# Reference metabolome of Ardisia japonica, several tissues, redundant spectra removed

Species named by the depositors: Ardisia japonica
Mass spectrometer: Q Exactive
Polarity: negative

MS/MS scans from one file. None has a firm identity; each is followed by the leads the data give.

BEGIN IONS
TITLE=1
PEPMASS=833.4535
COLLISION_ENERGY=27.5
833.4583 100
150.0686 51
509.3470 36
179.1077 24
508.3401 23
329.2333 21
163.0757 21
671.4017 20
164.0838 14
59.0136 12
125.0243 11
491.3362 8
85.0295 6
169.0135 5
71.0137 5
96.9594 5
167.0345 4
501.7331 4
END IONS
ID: Losses from the precursor: C6H10O5 to 671.4017, C12H20O10 to 509.3470. Low-mass fragments fit 125.0243 C6H5O3-, 85.0295 C4H5O2-, 71.0137 C3H3O2-, 59.0136 C2H3O2-. No formula scored well. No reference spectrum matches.

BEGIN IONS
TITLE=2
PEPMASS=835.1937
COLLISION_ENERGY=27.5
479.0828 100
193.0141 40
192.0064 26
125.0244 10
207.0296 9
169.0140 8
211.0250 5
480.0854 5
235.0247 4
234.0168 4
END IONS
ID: Likely formula C37H40O22 ([M-H]-, ion C37H39O22-).
Assigned peaks: 479.0828: C21H19O13-; 235.0247: C11H7O6-; 211.0250: C9H7O6-; 207.0296: C10H7O5-; 193.0141: C9H5O5-; 169.0140: C7H5O5-; 125.0244: C6H5O3-

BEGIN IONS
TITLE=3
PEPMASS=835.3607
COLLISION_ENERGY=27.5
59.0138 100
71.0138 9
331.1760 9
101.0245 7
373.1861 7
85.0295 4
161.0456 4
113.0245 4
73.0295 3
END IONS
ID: Ion formula probably C38H59O20-.
Assigned peaks: 373.1861: C18H29O8-; 331.1760: C16H27O7-; 161.0456: C6H9O5-; 101.0245: C4H5O3-; 85.0295: C4H5O2-; 71.0138: C3H3O2-; 59.0138: C2H3O2-

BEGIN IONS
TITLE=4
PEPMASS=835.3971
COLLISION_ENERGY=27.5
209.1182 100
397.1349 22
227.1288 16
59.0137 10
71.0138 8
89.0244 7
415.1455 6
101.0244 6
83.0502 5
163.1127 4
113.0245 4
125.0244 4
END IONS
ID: Low-mass fragments fit 101.0244 C4H5O3-, 89.0244 C3H5O3-, 71.0138 C3H3O2-, 59.0137 C2H3O2-. No formula scored well. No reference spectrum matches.

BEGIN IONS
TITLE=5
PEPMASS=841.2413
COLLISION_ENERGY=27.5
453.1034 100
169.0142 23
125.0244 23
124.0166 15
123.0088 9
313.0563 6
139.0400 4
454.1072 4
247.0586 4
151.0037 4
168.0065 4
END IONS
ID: Ion formula probably C37H45O22-.
Assigned peaks: 453.1034: C20H21O12-; 313.0563: C13H13O9-; 169.0142: C7H5O5-; 139.0400: C7H7O3-; 125.0244: C6H5O3-; 124.0166: C6H4O3-•

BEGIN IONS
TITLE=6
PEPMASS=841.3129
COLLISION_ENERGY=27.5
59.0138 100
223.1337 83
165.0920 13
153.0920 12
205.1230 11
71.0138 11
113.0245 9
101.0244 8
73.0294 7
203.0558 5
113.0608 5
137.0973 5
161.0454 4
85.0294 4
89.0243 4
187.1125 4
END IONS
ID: Ion formula probably C39H53O20-.
Assigned peaks: 223.1337: C13H19O3-; 205.1230: C13H17O2-; 203.0558: C8H11O6-; 165.0920: C10H13O2-; 161.0454: C6H9O5-; 153.0920: C9H13O2-; 137.0973: C9H13O-; 113.0608: C6H9O2-; 113.0245: C5H5O3-; 101.0244: C4H5O3-; 73.0294: C3H5O2-; 71.0138: C3H3O2-; 59.0138: C2H3O2-

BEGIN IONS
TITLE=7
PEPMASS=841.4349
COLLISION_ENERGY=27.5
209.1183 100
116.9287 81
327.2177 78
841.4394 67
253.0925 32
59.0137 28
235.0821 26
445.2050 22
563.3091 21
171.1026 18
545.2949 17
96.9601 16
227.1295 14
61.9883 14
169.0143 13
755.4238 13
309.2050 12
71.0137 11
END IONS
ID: Low-mass fragments fit 171.1026 C9H15O3-, 71.0137 C3H3O2-, 59.0137 C2H3O2-. No formula scored well. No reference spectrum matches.

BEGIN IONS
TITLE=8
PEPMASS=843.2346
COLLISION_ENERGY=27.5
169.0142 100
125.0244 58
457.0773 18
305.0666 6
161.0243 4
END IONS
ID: Ion formula probably C40H43O20-.
Assigned peaks: 457.0773: C22H17O11-; 305.0666: C15H13O7-; 169.0142: C7H5O5-; 161.0243: C9H5O3-; 125.0244: C6H5O3-

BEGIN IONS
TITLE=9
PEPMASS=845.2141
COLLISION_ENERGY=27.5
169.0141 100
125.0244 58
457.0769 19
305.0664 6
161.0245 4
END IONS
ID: Ion formula probably C39H41O21-.
Assigned peaks: 457.0769: C22H17O11-; 305.0664: C15H13O7-; 169.0141: C7H5O5-; 125.0244: C6H5O3-

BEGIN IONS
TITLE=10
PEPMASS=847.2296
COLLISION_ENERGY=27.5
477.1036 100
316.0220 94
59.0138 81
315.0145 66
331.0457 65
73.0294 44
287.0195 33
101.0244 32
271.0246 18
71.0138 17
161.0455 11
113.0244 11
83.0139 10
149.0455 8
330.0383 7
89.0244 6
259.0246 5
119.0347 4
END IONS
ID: Ion formula probably C39H43O21-.
Assigned peaks: 477.1036: C22H21O12-; 331.0457: C16H11O8-; 316.0220: C15H8O8-•; 259.0246: C13H7O6-; 161.0455: C6H9O5-; 149.0455: C5H9O5-; 119.0347: C4H7O4-; 113.0244: C5H5O3-; 101.0244: C4H5O3-; 89.0244: C3H5O3-; 83.0139: C4H3O2-; 73.0294: C3H5O2-; 71.0138: C3H3O2-; 59.0138: C2H3O2-

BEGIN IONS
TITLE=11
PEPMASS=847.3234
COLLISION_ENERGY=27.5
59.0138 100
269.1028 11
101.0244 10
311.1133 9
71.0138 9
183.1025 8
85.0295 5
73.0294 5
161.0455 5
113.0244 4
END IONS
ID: Low-mass fragments fit 101.0244 C4H5O3-, 85.0295 C4H5O2-, 71.0138 C3H3O2-, 59.0138 C2H3O2-. No formula scored well. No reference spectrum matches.

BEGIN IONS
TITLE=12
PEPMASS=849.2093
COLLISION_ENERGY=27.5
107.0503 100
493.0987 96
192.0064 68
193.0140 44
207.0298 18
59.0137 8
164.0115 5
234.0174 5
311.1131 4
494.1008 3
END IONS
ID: Ion formula probably C38H41O22-.
Assigned peaks: 493.0987: C22H21O13-; 207.0298: C10H7O5-; 193.0140: C9H5O5-; 107.0503: C7H7O-; 59.0137: C2H3O2-

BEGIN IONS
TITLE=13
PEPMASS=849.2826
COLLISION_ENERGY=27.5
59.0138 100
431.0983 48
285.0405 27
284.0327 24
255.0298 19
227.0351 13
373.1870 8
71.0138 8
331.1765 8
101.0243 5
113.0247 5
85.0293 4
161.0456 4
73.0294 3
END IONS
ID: Low-mass fragments fit 101.0243 C4H5O3-, 71.0138 C3H3O2-, 59.0138 C2H3O2-. No formula scored well. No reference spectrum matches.

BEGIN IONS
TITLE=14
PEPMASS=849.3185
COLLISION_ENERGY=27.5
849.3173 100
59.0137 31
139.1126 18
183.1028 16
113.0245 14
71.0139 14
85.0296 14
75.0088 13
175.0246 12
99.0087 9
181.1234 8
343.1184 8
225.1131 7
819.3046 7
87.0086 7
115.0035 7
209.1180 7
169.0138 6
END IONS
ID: Low-mass fragments fit 139.1126 C9H15O-, 115.0035 C4H3O4-, 113.0245 C5H5O3-, 99.0087 C4H3O3-, 87.0086 C3H3O3-, 85.0296 C4H5O2-, 75.0088 C2H3O3-, 71.0139 C3H3O2-, 59.0137 C2H3O2-. Possible markers: 113.0245 (hexuronic acid or hexose fragment). No formula scored well. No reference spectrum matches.

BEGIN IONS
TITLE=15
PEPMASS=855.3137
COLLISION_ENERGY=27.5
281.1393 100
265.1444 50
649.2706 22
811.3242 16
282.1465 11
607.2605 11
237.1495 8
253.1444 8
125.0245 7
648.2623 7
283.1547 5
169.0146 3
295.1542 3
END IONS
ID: Losses from the precursor: CO2 to 811.3242. Low-mass fragments fit 125.0245 C6H5O3-. No formula scored well. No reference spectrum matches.
